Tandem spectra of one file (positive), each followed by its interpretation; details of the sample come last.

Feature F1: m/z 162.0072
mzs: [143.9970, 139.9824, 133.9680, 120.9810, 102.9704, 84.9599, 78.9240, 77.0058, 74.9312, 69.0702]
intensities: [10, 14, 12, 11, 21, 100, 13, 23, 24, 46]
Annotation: Likely metal adduct ion. RT 625 s.

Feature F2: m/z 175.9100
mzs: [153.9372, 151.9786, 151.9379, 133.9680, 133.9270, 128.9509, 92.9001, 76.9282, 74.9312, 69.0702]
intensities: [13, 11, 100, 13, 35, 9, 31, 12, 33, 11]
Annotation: Likely inorganic or metal-containing ion. RT 626 s.

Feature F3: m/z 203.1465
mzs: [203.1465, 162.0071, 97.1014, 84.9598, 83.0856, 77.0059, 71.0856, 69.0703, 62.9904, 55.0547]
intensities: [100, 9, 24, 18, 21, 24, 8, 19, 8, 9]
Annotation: Ion C11H23OS+, likely [M+H]+ of C11H22OS; structure open. RT 628 s.
Peak formulas, by exact mass: 55.0547: C4H7+; 62.9904: CH3OS+; 69.0703: C5H9+; 71.0856: C5H11+; 77.0059: C2H5OS+; 83.0856: C6H11+; 97.1014: C7H13+; 203.1465: precursor

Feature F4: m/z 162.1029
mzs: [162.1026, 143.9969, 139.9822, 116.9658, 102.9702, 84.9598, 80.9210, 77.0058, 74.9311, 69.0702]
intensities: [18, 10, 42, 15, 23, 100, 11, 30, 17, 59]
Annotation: By mass alone: 69.0702 C5H9+. RT 629 s.

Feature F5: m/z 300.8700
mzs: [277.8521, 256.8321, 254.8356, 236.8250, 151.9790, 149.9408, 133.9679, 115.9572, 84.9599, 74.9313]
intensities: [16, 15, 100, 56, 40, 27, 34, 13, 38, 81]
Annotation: Likely inorganic or metal-containing ion. RT 630 s.

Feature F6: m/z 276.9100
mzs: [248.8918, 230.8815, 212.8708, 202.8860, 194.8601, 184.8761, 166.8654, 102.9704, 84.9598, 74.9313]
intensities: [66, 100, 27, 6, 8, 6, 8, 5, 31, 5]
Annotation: Likely inorganic or metal-containing ion. RT 631 s.

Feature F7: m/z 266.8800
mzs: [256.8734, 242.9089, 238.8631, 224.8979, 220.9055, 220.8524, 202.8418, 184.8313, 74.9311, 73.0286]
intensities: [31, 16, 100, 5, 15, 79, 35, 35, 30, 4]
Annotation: Likely inorganic or metal-containing ion. RT 635 s.

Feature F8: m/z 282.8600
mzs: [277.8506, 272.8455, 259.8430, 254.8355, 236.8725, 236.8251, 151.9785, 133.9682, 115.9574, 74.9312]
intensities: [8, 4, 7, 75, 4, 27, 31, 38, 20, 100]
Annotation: Likely inorganic or metal-containing ion. RT 639 s.

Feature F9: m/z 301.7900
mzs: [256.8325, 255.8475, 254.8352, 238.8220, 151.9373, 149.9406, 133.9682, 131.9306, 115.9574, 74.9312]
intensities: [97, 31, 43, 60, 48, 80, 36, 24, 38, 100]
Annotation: Likely inorganic or metal-containing ion. RT 641 s.

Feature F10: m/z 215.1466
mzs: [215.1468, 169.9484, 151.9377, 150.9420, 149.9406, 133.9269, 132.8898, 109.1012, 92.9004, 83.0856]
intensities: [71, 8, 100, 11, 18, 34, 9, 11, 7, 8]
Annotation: Best ion formula, uncertain: C12H23OS+. This spectrum alone may not be enough to confirm it. Much of the strong signal is not assigned to this ion. RT 642 s.

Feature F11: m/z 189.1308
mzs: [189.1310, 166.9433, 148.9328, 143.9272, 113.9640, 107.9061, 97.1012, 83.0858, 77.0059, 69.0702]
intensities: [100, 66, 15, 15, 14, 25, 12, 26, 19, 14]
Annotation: Ion C10H21OS+, likely [M+H]+ of C10H20OS; structure open. RT 643 s.

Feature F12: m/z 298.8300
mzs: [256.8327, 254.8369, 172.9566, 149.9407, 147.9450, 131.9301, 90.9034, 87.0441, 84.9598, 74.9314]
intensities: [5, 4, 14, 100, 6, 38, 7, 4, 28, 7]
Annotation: Likely inorganic or metal-containing ion. RT 646 s.

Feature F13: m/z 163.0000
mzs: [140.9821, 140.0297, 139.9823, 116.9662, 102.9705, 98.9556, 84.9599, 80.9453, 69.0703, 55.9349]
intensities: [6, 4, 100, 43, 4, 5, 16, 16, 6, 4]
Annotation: Likely inorganic or metal-containing ion. RT 646 s.

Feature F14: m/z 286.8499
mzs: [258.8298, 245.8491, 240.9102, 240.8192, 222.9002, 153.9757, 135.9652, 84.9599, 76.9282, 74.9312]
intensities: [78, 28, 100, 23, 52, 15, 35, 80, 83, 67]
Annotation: Likely inorganic or metal-containing ion. RT 646 s.

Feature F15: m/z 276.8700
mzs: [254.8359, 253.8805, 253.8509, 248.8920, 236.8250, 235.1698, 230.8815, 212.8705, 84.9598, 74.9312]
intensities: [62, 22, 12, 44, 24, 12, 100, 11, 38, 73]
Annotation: Likely inorganic or metal-containing ion. RT 647 s.

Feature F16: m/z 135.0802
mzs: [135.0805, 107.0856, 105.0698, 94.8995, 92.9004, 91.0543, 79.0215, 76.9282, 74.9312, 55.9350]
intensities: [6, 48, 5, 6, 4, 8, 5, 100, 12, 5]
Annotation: Neutral losses: CO to 107.0856. By mass alone: 107.0856 C8H11+, 91.0543 C7H7+. RT 648 s.

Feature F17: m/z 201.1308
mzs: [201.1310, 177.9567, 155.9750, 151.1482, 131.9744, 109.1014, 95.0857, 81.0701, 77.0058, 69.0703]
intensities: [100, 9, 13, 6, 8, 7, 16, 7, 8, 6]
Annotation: Best ion formula, uncertain: C11H21OS+. RT 653 s.
Peak formulas, by exact mass: 69.0703: C5H9+; 77.0058: C2H5OS+; 81.0701: C6H9+; 95.0857: C7H11+; 109.1014: C8H13+ (loss of C3H8OS); 151.1482: C11H19+ (loss of H2OS); 201.1310: precursor

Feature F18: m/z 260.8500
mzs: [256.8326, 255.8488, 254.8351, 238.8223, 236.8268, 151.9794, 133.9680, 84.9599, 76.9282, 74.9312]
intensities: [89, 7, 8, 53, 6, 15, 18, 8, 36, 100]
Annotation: Likely inorganic or metal-containing ion. RT 655 s.

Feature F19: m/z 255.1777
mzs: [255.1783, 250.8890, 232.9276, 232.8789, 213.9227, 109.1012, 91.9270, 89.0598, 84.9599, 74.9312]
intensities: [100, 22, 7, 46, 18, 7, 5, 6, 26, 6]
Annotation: By mass alone: 109.1012 C8H13+. RT 657 s.

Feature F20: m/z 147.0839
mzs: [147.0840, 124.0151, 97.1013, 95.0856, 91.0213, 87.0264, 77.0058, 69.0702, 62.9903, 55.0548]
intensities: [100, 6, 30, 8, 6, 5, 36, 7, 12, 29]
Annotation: Ion C7H15OS+, likely [M+H]+ of C7H14OS; structure open. RT 658 s.
Peak formulas, by exact mass: 55.0548: C4H7+ (loss of C3H8OS); 62.9903: CH3OS+ (loss of C6H12); 69.0702: C5H9+ (loss of C2H6OS); 77.0058: C2H5OS+ (loss of C5H10); 87.0264: C4H7S+ (loss of C3H8O); 91.0213: C3H7OS+ (loss of C4H8); 95.0856: C7H11+ (loss of H4OS); 97.1013: C7H13+ (loss of H2OS); 147.0840: precursor

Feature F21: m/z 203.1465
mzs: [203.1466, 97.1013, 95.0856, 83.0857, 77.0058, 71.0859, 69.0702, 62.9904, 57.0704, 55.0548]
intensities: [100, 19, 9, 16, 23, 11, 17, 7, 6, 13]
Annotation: Ion C11H23OS+, likely [M+H]+ of C11H22OS; structure open. RT 663 s.
Peak formulas, by exact mass: 55.0548: C4H7+; 57.0704: C4H9+; 62.9904: CH3OS+; 69.0702: C5H9+; 71.0859: C5H11+; 77.0058: C2H5OS+; 83.0857: C6H11+; 95.0856: C7H11+; 97.1013: C7H13+; 203.1466: precursor

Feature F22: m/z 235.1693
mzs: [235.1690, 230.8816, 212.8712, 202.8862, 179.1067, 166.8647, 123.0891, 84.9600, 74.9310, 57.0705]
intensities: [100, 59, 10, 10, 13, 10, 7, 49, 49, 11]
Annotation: Best ion formula, uncertain: C15H23O2+. Much of the strong signal is not assigned to this ion. RT 667 s.

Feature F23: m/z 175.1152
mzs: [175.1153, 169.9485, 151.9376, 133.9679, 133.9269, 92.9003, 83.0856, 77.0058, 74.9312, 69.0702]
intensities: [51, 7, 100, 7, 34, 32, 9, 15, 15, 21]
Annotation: Best ion formula, uncertain: C9H19OS+. Much of the strong signal is not assigned to this ion. RT 670 s.

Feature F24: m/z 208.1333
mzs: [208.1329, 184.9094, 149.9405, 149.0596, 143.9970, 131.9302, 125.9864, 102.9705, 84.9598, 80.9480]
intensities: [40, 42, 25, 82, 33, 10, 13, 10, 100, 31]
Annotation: Best ion formula, uncertain: C12H18NO2+. Much of the strong signal is not assigned to this ion. RT 675 s.

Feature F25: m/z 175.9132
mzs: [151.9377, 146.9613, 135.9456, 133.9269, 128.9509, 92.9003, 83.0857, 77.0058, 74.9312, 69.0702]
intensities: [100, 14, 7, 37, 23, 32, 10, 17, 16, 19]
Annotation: Likely inorganic or metal-containing ion. RT 675 s.

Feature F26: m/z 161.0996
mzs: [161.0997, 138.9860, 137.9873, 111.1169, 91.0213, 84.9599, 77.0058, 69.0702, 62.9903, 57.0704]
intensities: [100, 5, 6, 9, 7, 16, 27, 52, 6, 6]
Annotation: Ion C8H17OS+, likely [M+H]+ of C8H16OS; structure open. RT 676 s.
Peak formulas, by exact mass: 57.0704: C4H9+; 62.9903: CH3OS+ (loss of C7H14); 69.0702: C5H9+ (loss of C3H8OS); 77.0058: C2H5OS+ (loss of C6H12); 91.0213: C3H7OS+ (loss of C5H10); 111.1169: C8H15+ (loss of H2OS); 161.0997: precursor
Structure candidates for C8H16OS [M+H]+, most likely first: 1-sulfinyloctane, CCCCCCCC=S=O (41%); something else (59%)

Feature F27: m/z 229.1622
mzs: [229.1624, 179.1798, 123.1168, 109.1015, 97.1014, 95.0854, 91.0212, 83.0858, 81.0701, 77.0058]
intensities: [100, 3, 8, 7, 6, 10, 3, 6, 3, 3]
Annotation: Ion C13H25OS+, likely [M+H]+ of C13H24OS; structure open. RT 681 s.
Peak formulas, by exact mass: 77.0058: C2H5OS+; 81.0701: C6H9+; 83.0858: C6H11+; 91.0212: C3H7OS+; 95.0854: C7H11+; 97.1014: C7H13+; 109.1015: C8H13+; 123.1168: C9H15+; 179.1798: C13H23+ (loss of H2OS); 229.1624: precursor

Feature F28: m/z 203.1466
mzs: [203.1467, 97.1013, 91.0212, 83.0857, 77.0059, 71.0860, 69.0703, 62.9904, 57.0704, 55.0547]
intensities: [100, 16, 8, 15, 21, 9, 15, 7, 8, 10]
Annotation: Ion C11H23OS+, likely [M+H]+ of C11H22OS; structure open. RT 688 s.
Peak formulas, by exact mass: 55.0547: C4H7+; 57.0704: C4H9+; 62.9904: CH3OS+; 69.0703: C5H9+; 71.0860: C5H11+; 77.0059: C2H5OS+; 83.0857: C6H11+; 91.0212: C3H7OS+; 97.1013: C7H13+; 203.1467: precursor

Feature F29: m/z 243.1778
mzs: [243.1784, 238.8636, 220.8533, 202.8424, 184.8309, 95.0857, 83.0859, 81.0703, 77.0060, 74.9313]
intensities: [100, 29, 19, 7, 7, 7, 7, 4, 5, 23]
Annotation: By mass alone: 95.0857 C7H11+, 83.0859 C6H11+, 81.0703 C6H9+. RT 691 s.

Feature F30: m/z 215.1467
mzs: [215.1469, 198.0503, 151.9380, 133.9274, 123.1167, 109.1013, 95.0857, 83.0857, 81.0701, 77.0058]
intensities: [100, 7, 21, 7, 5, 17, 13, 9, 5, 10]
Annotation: Best ion formula, uncertain: C12H23OS+. This spectrum alone may not be enough to confirm it. RT 694 s.
Peak formulas, by exact mass: 77.0058: C2H5OS+; 81.0701: C6H9+; 83.0857: C6H11+; 95.0857: C7H11+; 109.1013: C8H13+; 123.1167: C9H15+ (loss of C3H8OS); 215.1469: precursor

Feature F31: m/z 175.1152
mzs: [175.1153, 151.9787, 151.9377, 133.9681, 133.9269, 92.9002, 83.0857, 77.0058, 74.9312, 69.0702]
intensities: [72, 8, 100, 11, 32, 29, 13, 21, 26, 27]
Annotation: Best ion formula, uncertain: C9H19OS+. Much of the strong signal is not assigned to this ion. RT 695 s.

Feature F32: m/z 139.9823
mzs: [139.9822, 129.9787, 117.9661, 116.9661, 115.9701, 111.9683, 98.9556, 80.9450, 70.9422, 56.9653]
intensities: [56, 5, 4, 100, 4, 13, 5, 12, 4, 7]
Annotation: Likely inorganic or metal-containing ion. RT 696 s.

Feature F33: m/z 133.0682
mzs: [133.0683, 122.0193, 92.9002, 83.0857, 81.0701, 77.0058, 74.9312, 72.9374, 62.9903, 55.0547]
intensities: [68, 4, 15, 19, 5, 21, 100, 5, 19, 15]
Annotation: Best ion formula, uncertain: C6H13OS+. RT 696 s.

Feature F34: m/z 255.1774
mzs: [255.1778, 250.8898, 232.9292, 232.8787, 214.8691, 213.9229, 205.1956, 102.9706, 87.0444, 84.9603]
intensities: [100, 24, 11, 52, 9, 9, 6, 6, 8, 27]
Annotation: No annotation. RT 702 s.

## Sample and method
Acquired on: Q Exactive
Sample: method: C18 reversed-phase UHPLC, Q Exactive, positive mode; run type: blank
Data set: EMP 500 Metabolomics
